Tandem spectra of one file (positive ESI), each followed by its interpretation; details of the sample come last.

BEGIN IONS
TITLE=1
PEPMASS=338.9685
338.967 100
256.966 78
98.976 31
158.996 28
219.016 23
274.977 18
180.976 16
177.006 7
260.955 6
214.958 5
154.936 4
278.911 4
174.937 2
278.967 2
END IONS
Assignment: Likely inorganic or metal-containing ion. Estimated probability 0.80. Eluted at 6.3 min.

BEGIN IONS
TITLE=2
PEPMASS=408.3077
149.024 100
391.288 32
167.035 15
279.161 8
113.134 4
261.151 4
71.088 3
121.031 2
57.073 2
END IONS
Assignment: Ion C24H42NO4+, likely [M+NH4]+ of C24H38O4; structure open. Class: Benzene and substituted derivatives. Estimated probability 0.87. Eluted at 6.4 min.
Structure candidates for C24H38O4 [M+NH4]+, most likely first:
- 30% Bis(2-ethylhexyl) terephthalate, CCCCC(CC)COC(=O)c1ccc(C(=O)OCC(CC)CCCC)cc1
- 9% bis(2-ethylhexyl) benzene-1,3-dicarboxylate, CCCCC(CC)COC(=O)c1cccc(C(=O)OCC(CC)CCCC)c1
- 6% dioctyl benzene-1,4-dicarboxylate, CCCCCCCCOC(=O)c1ccc(C(=O)OCCCCCCCC)cc1
- 4% bis(6-methylheptyl) benzene-1,3-dicarboxylate, CC(C)CCCCCOC(=O)c1cccc(C(=O)OCCCCCC(C)C)c1
- 4% dioctyl benzene-1,3-dicarboxylate, CCCCCCCCOC(=O)c1cccc(C(=O)OCCCCCCCC)c1
- 47% none of these

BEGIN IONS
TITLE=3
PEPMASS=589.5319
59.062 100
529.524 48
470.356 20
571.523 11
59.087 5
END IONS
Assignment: Best ion formula, uncertain: C37H69N2O3+. Another ion of the same compound would help confirm this. Eluted at 8.6 min.

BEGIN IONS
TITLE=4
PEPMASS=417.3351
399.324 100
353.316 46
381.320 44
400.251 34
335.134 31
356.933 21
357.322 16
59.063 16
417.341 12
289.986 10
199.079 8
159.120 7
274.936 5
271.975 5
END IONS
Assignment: Best ion formula, uncertain: C27H45O3+. Eluted at 3.3 min.

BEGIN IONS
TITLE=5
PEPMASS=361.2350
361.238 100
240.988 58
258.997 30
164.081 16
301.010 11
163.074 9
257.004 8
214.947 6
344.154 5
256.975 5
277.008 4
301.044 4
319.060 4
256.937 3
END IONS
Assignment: Best ion formula, uncertain: C20H34NaO4+. Another ion of the same compound would help confirm this. Eluted at 1.3 min.

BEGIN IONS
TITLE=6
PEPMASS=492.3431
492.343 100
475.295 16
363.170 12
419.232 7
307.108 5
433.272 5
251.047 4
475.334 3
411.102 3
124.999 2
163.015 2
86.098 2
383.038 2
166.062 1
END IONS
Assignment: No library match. No formula scored well. Losses from the precursor: C3H9N to 433.272. Eluted at 2.4 min.

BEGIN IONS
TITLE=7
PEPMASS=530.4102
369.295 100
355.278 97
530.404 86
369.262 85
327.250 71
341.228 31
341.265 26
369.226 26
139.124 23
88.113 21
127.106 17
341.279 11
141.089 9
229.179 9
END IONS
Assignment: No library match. No formula scored well. Low-mass fragments fit 139.124 C8H15N2+, 88.113 C5H14N+. Eluted at 7.4 min.

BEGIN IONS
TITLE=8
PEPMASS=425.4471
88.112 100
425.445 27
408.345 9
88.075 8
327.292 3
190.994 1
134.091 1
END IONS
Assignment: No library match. Ranked ion formulas (unconfirmed): C27H57N2O+ (64% of fragment height). Low-mass fragments fit 88.112 C5H14N+, 88.075 C4H10NO+. Eluted at 4.6 min.

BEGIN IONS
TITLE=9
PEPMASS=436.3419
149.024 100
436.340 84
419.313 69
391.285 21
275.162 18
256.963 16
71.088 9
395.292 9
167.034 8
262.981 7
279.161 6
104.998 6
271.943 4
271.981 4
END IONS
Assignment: Best ion formula, uncertain: C26H46NO4+. Another ion of the same compound would help confirm this. Estimated probability 0.86. Eluted at 5.3 min.

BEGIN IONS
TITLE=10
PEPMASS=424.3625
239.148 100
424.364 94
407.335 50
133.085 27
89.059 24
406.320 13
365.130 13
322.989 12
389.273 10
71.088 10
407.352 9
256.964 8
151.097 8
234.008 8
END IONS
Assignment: Best ion formula, uncertain: C22H50NO6+. The call may need more than this one scan. Estimated probability 0.56. Eluted at 2.5 min.
Structure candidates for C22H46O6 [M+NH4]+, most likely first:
- 13% Laureth-5, CCCCCCCCCCCCOCCOCCOCCOCCOCCO
- 11% CCCCCCCCCCC(C)OCCOCCOCCOCCOCCO
- 5% CCCCCCCCCC(CC)OCCOCCOCCOCCOCCO
- 71% none of these

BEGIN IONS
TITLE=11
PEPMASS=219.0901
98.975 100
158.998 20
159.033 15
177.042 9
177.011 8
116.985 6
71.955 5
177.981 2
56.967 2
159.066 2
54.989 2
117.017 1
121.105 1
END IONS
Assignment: Likely metal adduct ion. Estimated probability 0.71. Eluted at 6.8 min.

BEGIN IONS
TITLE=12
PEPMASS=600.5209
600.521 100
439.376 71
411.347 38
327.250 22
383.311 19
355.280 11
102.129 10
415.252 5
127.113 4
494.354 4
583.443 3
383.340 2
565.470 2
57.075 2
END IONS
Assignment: Best ion formula, uncertain: C35H70NO6+. A better scan would help confirm this. Estimated probability 0.76. Eluted at 6.0 min.

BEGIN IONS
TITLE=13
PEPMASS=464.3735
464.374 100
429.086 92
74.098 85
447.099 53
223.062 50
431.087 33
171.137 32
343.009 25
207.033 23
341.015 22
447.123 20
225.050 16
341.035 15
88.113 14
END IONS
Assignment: Likely siloxane background ion. Estimated probability 0.95. Eluted at 3.5 min.

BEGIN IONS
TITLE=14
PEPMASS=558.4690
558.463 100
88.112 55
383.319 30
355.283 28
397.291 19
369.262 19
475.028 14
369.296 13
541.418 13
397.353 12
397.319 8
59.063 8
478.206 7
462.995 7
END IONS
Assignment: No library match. No formula scored well. Low-mass fragments fit 88.112 C5H14N+. Eluted at 8.2 min.

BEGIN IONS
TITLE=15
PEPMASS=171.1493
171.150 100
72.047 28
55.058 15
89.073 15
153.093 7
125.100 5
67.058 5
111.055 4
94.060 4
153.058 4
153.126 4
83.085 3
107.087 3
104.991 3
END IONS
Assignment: Ion C9H19N2O+, likely [M+H]+ of C9H18N2O; structure open. Eluted at 5.3 min.

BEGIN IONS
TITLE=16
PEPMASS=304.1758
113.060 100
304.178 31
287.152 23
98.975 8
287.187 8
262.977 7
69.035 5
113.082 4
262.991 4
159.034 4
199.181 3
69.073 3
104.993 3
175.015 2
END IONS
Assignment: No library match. No formula scored well. Eluted at 2.6 min.

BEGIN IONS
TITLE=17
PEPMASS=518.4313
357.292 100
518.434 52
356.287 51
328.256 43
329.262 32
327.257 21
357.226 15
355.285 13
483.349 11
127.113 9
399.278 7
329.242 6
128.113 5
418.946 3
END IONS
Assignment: Best ion formula, uncertain: C29H58NO6+. What was isolated is the M+2 isotope of that ion. Eluted at 2.3 min.

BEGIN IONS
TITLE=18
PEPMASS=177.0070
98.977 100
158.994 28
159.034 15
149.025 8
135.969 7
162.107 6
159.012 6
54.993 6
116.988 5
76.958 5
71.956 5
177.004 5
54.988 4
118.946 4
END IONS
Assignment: Likely metal adduct ion. Estimated probability 0.59. Eluted at 1.2 min.

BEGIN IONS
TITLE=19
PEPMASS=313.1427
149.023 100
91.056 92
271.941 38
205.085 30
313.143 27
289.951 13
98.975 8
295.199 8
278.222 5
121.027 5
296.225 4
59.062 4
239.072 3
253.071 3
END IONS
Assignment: Likely Benzyl butyl phthalate, CCCCOC(=O)c1ccccc1C(=O)OCc1ccccc1 or a close isomer (C19H20O4, [M+H]+). A better scan would help confirm this. Estimated probability 0.76. Eluted at 2.2 min.
Structure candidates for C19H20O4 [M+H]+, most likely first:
- 76% Benzyl butyl phthalate, CCCCOC(=O)c1ccccc1C(=O)OCc1ccccc1
- 24% none of these

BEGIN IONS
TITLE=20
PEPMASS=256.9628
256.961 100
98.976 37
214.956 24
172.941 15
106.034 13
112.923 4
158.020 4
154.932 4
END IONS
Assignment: Likely inorganic or metal-containing ion. Estimated probability 0.80. Eluted at 1.5 min.

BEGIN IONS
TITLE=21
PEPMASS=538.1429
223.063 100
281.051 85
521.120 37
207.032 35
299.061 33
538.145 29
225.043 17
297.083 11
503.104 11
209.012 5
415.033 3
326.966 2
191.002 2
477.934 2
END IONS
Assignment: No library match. No formula scored well. Losses from the precursor: NH3 to 521.120, H2O + NH3 to 503.104. Eluted at 4.5 min.

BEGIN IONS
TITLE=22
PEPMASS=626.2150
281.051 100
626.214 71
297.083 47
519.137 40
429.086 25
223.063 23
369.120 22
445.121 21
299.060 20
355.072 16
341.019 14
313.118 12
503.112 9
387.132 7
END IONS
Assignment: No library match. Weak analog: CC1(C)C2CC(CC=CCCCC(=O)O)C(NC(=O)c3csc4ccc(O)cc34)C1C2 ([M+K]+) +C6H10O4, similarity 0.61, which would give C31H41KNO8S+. No formula scored well. Eluted at 6.1 min.

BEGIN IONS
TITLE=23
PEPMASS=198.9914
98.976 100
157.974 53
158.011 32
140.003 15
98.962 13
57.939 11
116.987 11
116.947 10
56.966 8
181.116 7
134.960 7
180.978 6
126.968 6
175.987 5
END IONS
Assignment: Likely inorganic or metal-containing ion. Estimated probability 0.80. Eluted at 2.8 min.

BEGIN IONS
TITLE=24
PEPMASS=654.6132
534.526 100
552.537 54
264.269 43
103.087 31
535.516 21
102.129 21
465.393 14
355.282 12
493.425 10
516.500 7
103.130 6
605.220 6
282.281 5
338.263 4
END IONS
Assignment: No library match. No formula scored well. Low-mass fragments fit 103.087 C4H11N2O+, 102.129 C6H16N+. Eluted at 7.2 min.

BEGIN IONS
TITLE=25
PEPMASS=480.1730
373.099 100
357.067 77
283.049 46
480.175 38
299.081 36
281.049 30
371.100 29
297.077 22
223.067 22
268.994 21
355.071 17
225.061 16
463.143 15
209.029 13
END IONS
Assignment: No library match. No formula scored well. Eluted at 4.5 min.

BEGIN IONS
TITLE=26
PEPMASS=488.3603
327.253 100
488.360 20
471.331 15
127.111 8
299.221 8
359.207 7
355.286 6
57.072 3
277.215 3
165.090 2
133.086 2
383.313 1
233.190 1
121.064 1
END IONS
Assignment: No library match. Ranked ion formulas (unconfirmed): C26H50NO7+ (88% of fragment height). Eluted at 1.2 min.

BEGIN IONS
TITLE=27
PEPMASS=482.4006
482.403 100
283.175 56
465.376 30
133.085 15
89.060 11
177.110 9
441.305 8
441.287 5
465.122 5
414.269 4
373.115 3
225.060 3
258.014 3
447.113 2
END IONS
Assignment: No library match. No formula scored well. Losses from the precursor: NH3 to 465.376. Low-mass fragments fit 89.060 C4H9O2+. Commonly read as 89.060 (polyethylene glycol unit), though other structures fit. Eluted at 4.4 min.

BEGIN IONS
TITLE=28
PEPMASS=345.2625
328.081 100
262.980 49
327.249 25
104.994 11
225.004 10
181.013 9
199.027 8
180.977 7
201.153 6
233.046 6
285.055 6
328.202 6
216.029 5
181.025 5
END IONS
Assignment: Best ion formula, uncertain: C19H37O5+. Some main peaks are unassigned, so the spectrum may be mixed. Eluted at 7.9 min.

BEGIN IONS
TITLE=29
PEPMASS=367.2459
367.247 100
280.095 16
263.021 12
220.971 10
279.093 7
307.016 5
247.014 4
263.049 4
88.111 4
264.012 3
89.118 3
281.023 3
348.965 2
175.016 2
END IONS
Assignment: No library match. No formula scored well. Low-mass fragments fit 88.111 C5H14N+. Eluted at 5.2 min.

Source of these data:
This injection: material: lipid standards; method: positive mode; run type: standard
Study: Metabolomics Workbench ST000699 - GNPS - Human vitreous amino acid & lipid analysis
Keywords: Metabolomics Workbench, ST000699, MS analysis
